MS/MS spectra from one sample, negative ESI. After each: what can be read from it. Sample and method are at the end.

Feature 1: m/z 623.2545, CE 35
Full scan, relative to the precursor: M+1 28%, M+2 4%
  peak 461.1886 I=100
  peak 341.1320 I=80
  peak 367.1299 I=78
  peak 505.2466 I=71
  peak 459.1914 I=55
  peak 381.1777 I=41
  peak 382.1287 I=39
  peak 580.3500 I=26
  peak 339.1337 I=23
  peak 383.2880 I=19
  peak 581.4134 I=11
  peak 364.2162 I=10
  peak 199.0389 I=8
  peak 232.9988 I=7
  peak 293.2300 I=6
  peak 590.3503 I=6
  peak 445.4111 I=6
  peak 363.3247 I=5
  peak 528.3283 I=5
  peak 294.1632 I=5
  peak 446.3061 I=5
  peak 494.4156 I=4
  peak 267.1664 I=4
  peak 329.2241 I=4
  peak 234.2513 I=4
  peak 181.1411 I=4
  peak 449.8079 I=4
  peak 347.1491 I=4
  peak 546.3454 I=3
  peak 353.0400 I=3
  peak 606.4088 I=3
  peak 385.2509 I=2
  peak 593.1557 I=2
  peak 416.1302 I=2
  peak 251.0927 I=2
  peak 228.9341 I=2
Tentative formulas, best first: C32H39N4O7S- 0.08. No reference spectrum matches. tR 69.3 min.

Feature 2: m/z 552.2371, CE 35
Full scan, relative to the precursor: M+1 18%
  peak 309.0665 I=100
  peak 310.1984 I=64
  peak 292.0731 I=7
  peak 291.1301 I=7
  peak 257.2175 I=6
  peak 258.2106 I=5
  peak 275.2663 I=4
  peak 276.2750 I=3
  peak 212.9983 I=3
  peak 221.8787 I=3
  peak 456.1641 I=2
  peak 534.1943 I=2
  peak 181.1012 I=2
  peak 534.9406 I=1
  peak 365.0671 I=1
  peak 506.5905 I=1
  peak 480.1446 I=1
Tentative formulas, best first: C19H43N3O11PS- 0.19. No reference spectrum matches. tR 68.8 min.

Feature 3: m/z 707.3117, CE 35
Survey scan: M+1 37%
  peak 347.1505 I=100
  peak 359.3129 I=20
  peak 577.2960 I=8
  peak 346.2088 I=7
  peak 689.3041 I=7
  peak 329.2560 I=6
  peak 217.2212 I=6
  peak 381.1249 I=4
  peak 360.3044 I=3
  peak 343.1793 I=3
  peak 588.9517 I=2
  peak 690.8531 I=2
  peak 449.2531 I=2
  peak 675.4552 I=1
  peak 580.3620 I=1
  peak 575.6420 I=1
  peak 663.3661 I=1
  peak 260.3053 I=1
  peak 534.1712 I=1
Tentative formulas, best first: C40H46F3N2O4S- 0.24. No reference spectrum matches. tR 69.1 min.

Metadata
Listed for the study as a whole: Petroselinum crispum, blank sample
Acquired on: LTQ-FT (Thermo Fisher Scientific)
Sample metadata: organism: Petroselinum crispum; treatment: cultivation shelf grown, 15N labeled; cultivar: Paramount; tissue: root
Data set: LC-MS analysis of parsley
